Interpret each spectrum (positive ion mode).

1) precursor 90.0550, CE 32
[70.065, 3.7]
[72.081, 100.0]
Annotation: Best ion formula, uncertain: C3H8NO2+. Some main peaks are unassigned, so the spectrum may be mixed. The spectrum may be mixed. Retention time: 502 s.

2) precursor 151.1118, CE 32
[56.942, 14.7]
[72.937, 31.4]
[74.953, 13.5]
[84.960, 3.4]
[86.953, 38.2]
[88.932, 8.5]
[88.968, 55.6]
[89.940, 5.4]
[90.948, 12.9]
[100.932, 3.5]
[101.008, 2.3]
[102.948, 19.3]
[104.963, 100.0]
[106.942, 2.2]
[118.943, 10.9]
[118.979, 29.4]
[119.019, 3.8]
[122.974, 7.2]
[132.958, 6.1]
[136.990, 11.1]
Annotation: Best ion formula, uncertain: C10H15O+. This ion alone may not settle the call. Some main peaks are unassigned, so the spectrum may be mixed. The spectrum may be mixed. Retention time: 502 s.

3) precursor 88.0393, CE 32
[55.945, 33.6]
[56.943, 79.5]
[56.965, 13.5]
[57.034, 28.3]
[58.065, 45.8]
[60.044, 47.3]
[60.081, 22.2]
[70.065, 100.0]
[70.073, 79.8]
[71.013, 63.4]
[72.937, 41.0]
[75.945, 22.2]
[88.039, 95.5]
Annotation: Likely formula C3H5NO2 ([M+H]+, ion C3H6NO2+). The spectrum may be mixed. Retention time: 502 s.

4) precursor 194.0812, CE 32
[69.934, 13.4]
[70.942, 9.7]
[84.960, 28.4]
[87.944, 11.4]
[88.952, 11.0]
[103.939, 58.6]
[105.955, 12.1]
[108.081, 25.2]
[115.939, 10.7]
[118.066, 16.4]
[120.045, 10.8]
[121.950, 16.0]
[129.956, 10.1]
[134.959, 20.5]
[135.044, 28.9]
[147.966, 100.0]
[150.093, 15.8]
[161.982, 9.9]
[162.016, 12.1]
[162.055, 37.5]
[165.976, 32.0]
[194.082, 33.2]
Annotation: Best ion formula, uncertain: C10H12NO3+. This ion alone may not settle the call. Some main peaks are unassigned, so the spectrum may be mixed. The spectrum may be mixed. Retention time: 502 s.

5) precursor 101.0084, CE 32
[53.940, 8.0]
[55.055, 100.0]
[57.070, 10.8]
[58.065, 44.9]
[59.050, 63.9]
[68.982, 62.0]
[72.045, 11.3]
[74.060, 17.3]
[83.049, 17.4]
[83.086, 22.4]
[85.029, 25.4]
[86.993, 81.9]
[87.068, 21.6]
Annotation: Precursor loses CH4O to 68.982. No formula scored well. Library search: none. The spectrum may be mixed. Retention time: 503 s.

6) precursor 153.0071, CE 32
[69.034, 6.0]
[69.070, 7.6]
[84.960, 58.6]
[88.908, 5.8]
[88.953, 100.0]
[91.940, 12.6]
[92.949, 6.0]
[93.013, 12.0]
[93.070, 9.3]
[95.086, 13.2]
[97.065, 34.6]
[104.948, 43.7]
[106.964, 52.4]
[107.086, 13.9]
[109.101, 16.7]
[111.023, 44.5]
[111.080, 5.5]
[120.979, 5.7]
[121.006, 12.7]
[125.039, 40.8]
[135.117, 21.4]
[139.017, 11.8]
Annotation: No formula scored well. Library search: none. The spectrum may be mixed. Retention time: 503 s.

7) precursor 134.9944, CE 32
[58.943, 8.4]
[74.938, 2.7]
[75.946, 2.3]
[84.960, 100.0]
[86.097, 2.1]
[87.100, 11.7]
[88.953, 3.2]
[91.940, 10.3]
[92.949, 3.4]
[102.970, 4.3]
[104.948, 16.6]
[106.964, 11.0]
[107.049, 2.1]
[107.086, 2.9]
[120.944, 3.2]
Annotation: Likely inorganic or metal-containing ion. Estimated probability 0.80. Retention time: 503 s.

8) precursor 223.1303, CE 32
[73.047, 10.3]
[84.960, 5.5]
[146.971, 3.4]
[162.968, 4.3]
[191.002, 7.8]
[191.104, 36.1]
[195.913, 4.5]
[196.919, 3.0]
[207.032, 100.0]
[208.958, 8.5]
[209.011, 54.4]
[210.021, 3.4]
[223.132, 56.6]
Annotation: Likely siloxane background ion. Estimated probability 0.95. The spectrum may be mixed. Retention time: 503 s.

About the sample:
Species: Homo sapiens
Mass spectrometer: Thermo Q Exactive HF-X Orbitrap
Study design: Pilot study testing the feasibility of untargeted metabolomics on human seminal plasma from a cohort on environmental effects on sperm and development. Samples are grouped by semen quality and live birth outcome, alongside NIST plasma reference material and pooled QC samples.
Sample metadata: material: NIST SRM 1950 blood plasma; run type: standard; chromatography: Reversed phase; Acquity UPLC HSS T3 C18 (100 x 2.1mm, 1.8um)
Project: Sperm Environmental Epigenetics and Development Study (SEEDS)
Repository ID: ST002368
